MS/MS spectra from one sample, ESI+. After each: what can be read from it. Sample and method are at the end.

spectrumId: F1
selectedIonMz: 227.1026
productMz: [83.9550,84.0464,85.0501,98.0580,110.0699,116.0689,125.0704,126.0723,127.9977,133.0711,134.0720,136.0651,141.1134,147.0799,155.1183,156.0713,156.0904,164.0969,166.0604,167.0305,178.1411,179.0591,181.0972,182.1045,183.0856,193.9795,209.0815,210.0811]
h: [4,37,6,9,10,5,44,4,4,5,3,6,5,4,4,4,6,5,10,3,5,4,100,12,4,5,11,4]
label: [null,null,null,null,null,"C5H10NO2+ (C5H5NO2 lost)","C6H9N2O+ (C4H6O3 lost)",null,"C4H2NO4+ (C6H13N lost)",null,null,null,null,null,null,null,null,null,null,null,null,null,"C9H13N2O2+ (CH2O2 lost)",null,null,null,null,null]
ID: Ion C10H15N2O4+, likely [M+H]+ of C10H14N2O4; structure open. Class: Carboxylic acids and derivatives. A better scan would help confirm this. Estimated probability 0.90. RT 43 s.
Candidates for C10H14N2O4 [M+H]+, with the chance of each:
  45% Cyclo(Pro-Glu), O=C(O)CCC1NC(=O)C2CCCN2C1=O
  55% other

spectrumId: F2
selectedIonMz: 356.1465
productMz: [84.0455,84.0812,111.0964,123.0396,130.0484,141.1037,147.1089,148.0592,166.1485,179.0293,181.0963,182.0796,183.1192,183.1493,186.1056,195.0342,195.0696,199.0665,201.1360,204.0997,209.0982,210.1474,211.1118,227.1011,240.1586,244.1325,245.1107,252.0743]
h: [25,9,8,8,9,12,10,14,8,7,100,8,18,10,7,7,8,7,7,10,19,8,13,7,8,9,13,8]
label: [null,"C5H10N+",null,"C2H7N2O4+","C5H8NO3+",null,null,"C5H10NO4+",null,"C4H7N2O6+ (C11H15NO lost)","C9H13N2O2+ (C6H9NO5 lost)","C9H12NO3+ (C6H10N2O4 lost)",null,"C10H19N2O+ (C5H3NO6 lost)",null,null,null,null,"C13H17N2+ (C2H5NO7 lost)","C12H14NO2+ (C3H8N2O5 lost)",null,"C12H20NO2+ (C3H2N2O5 lost)",null,"C10H15N2O4+ (C5H7NO3 lost)","C13H22NO3+ (C2N2O4 lost)",null,"C10H17N2O5+ (C5H5NO2 lost)","C14H10N3O2+ (CH12O5 lost)"]
ID: Ion C15H22N3O7+, likely [M+H]+ of C15H21N3O7; structure open. A better scan would help confirm this. Estimated probability 0.72. RT 40 s.

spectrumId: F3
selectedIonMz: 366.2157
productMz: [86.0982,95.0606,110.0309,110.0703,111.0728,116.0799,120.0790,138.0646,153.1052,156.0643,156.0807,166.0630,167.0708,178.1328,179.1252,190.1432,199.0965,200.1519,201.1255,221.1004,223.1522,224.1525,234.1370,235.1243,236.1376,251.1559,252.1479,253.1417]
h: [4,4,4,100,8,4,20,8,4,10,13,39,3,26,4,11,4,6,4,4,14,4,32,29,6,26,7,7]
label: [null,null,null,"C5H8N3+",null,null,"C8H10N+","C6H8N3O+",null,"C7H10NO3+","C11H10N+","C12H8N+",null,"C10H16N3+ (C7H12N2O4 lost)",null,"C9H20NO3+ (C8H8N4O lost)",null,null,"C14H17O+ (C3H11N5O3 lost)",null,null,null,null,null,"C12H18N3O2+ (C5H10N2O2 lost)",null,"C16H18N3+ (CH10N2O4 lost)",null]
ID: Ion C17H28N5O4+, likely [M+H]+ of C17H27N5O4; structure open. A better scan would help confirm this. Estimated probability 0.87. RT 32 s.
Candidates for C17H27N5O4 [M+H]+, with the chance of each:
  38% CC(C)CC(N)C(=O)NC(Cc1cnc[nH]1)C(=O)N1CCCC1C(=O)O
  9% CCC(C)C(N)C(=O)NC(Cc1cnc[nH]1)C(=O)N1CCCC1C(=O)O
  53% other

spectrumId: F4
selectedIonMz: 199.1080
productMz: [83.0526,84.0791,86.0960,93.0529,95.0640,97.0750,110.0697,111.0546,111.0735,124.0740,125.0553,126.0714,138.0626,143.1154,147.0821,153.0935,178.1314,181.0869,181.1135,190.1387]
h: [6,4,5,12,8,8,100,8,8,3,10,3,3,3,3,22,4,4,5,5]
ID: Ion formula probably C9H15N2O3+. A better scan would help confirm this. RT 30 s.

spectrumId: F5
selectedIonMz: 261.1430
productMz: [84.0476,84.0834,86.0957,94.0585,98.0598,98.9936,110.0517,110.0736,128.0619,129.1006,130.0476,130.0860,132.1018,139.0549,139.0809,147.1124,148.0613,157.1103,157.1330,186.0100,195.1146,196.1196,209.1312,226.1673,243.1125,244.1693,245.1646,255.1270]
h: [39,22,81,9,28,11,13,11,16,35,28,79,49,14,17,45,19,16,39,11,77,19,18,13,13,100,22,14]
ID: Ion C11H21N2O5+, likely [M+H]+ of C11H20N2O5; structure open. RT 27 s.

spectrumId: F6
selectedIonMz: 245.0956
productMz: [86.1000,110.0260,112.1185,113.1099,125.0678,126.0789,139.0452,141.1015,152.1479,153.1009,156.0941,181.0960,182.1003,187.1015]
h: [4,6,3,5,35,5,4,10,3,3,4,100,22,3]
label: [null,"C2H8NO2S+ (C8H9NO lost)",null,null,null,null,null,"C7H13N2O+ (C3H4O2S lost)",null,null,null,"C9H13N2O2+ (CH4OS lost)",null,null]
ID: Tentatively Cyclo(L-Pro-OMet), C[S+]([O-])CCC1NC(=O)C2CCCN2C1=O or a related isomer (C10H16N2O3S, [M+H]+). Class: Carboxylic acids and derivatives. Estimated probability 0.58. RT 37 s.
Candidates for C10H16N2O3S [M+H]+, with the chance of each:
  58% Cyclo(L-Pro-OMet), C[S+]([O-])CCC1NC(=O)C2CCCN2C1=O
  42% other

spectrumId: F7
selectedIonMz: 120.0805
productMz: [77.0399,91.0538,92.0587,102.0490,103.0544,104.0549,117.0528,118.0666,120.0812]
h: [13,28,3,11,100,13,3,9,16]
label: [null,"C7H7+ (CH3N lost)",null,null,"C8H7+ (NH3 lost)",null,null,null,"C8H10N+ (precursor)"]
ID: The ion is C8H10N+. A better scan would help confirm this. Estimated probability 0.98. RT 32 s.

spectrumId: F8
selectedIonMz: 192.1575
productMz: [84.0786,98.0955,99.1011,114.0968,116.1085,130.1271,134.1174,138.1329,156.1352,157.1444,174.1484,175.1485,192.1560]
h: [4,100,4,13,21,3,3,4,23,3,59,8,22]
label: [null,"C6H12N+ (C3H10O3 lost)",null,null,null,null,null,null,null,null,"C9H20NO2+ (H2O lost)",null,null]
ID: Likely Triisopropanolamine, CC(O)CN(CC(C)O)CC(C)O (C9H21NO3, [M+H]+). Class: Organonitrogen compounds. A better scan would help confirm this. Estimated probability 0.81. RT 19 s.
Candidates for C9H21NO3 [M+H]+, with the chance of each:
  81% Triisopropanolamine, CC(O)CN(CC(C)O)CC(C)O
  19% other

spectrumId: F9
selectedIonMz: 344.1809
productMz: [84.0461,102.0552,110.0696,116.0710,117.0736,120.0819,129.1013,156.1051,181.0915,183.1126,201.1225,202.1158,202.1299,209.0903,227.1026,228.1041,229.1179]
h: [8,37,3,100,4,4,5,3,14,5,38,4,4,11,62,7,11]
label: [null,"C4H8NO2+",null,"C5H10NO2+",null,null,"C6H13N2O+",null,null,"C9H15N2O2+ (C6H11NO4 lost)","C9H17N2O3+ (C6H9NO3 lost)",null,null,"C10H13N2O3+ (C5H13NO3 lost)","C10H15N2O4+ (C5H11NO2 lost)",null,"C10H17N2O4+ (C5H9NO2 lost)"]
ID: Tentatively Glu-Val-Pro, CC(C)C(NC(=O)C(N)CCC(=O)O)C(=O)N1CCCC1C(=O)O or a related isomer (C15H25N3O6, [M+H]+). Class: Carboxylic acids and derivatives. Estimated probability 0.54. RT 39 s.
Candidates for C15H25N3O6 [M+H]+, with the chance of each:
  54% Glu-Val-Pro, CC(C)C(NC(=O)C(N)CCC(=O)O)C(=O)N1CCCC1C(=O)O
  46% other

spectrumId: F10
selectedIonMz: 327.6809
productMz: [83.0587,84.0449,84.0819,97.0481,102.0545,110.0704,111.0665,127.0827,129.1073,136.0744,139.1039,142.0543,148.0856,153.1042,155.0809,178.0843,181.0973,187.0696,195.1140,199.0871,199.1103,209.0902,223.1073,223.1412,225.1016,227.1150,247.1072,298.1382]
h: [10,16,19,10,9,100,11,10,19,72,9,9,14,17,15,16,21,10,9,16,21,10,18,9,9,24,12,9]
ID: Small ions: 102.0545 C4H8NO2+, 84.0449 C4H6NO+. Often a marker: 84.0449 (glutamate or glutamine fragment); isomers are possible. RT 29 s.

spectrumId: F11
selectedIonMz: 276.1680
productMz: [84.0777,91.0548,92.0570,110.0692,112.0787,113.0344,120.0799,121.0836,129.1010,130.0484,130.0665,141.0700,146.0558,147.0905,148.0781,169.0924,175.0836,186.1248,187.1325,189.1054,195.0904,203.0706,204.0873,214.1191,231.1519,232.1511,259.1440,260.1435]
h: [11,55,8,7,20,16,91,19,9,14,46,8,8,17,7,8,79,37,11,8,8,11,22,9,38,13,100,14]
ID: The ion is C15H22N3O2+. A better scan would help confirm this. RT 46 s.

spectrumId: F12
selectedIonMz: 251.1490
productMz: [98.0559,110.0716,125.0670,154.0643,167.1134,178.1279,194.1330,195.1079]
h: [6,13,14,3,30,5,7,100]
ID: Ion formula probably C12H19N4O2+. A better scan would help confirm this. Much of the strong signal is not assigned to this ion. RT 30 s.

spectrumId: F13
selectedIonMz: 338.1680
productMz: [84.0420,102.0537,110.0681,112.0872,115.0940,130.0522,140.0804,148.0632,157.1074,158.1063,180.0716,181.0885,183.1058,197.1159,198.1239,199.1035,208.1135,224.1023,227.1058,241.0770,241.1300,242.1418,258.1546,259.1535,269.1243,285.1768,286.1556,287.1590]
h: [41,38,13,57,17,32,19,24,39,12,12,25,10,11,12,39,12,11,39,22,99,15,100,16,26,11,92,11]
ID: Neutral losses: C6H12O6 to 158.1063. Small ions: 102.0537 C4H8NO2+. RT 44 s.

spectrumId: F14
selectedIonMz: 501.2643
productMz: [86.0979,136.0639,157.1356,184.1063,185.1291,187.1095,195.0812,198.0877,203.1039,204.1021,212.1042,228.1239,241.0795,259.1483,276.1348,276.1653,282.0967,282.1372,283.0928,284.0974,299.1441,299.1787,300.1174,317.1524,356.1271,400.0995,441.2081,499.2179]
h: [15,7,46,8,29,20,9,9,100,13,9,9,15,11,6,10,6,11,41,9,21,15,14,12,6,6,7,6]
label: [null,null,null,"C8H14N3O2+","C9H17N2O2+",null,null,null,null,"C12H14NO2+",null,"C12H14N5+",null,null,null,"C10H22N5O4+","C13H16NO6+","C8H20N5O6+","C12H15N2O6+",null,null,null,"C12H18N3O6+",null,null,null,"C18H29N6O7+ (C3H8O lost)",null]
ID: Ion C21H37N6O8+, likely [M+H]+ of C21H36N6O8; structure open. Class: Polypeptides. A better scan would help confirm this. Estimated probability 0.92. RT 45 s.
Candidates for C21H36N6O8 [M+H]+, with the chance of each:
  6% CC(C)CC(NC(=O)C(C)N)C(=O)NC(CC(N)=O)C(=O)N1CCCC1C(=O)NC(CO)C(=O)O (in silico)
  4% CCC(C)C(NC(=O)C(C)N)C(=O)NC(CC(N)=O)C(=O)N1CCCC1C(=O)NC(CO)C(=O)O (in silico)
  90% other

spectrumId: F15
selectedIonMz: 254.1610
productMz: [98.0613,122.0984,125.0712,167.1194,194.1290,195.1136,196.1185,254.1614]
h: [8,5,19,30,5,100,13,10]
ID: The ion is C11H20N5O2+. A better scan would help confirm this. RT 34 s.

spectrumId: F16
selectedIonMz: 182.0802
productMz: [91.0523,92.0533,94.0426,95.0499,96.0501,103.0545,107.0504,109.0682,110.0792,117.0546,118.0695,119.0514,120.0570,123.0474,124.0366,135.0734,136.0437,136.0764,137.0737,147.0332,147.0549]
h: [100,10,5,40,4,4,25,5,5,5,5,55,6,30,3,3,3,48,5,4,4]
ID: The ion is C9H12NO3+. A better scan would help confirm this. Much of the strong signal is not assigned to this ion. RT 24 s.

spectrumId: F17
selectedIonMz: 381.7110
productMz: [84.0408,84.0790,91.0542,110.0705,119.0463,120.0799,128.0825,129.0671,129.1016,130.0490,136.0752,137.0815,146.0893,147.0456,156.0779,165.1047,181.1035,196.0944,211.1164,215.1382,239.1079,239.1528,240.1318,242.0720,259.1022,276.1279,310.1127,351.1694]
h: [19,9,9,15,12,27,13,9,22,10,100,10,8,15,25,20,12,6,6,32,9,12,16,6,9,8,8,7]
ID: Small ions: 120.0799 C8H10N+, 91.0542 C7H7+, 84.0790 C5H10N+. Often a marker: 120.0799 (phenylalanine immonium); isomers are possible. RT 51 s.

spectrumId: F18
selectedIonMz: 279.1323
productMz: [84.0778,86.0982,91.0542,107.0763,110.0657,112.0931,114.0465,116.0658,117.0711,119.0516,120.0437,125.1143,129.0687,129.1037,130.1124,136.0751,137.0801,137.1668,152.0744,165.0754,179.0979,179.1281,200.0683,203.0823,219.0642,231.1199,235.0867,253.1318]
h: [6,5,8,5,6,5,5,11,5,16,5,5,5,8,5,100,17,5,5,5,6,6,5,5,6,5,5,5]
label: [null,null,"C7H7+ (C7H12N2O4 lost)",null,null,null,null,null,null,null,"C7H6NO+ (C7H13NO3 lost)",null,"C10H9+ (C4H10N2O4 lost)",null,null,"C8H10NO+ (C6H9NO3 lost)",null,null,null,null,null,null,"C12H10NO2+ (C2H9NO2 lost)",null,"C12H11O4+ (C2H8N2 lost)",null,null,null]
ID: Ion C14H19N2O4+, likely [M+H]+ of C14H18N2O4; structure open. Class: Carboxylic acids and derivatives. Estimated probability 0.83. RT 53 s.

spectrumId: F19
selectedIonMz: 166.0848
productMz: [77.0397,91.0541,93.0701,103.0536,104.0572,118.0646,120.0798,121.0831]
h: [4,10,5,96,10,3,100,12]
label: [null,"C7H7+ (C2H5NO2 lost)","C7H9+ (C2H3NO2 lost)","C8H7+ (CH5NO2 lost)",null,null,"C8H10N+ (CH2O2 lost)",null]
ID: Tentatively Phenylalanine, NC(Cc1ccccc1)C(=O)O (C9H11NO2, [M+H]+). Estimated probability 0.67. RT 34 s.
Candidates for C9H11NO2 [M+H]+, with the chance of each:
  67% Phenylalanine, NC(Cc1ccccc1)C(=O)O
  33% other

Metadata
Source: Staphylococcus aureus
Acquired on: impact
Medium: RPMI + 10% LB
Time: 4.00 h
Method: positive polarity, MS2
Strain: D712
Study: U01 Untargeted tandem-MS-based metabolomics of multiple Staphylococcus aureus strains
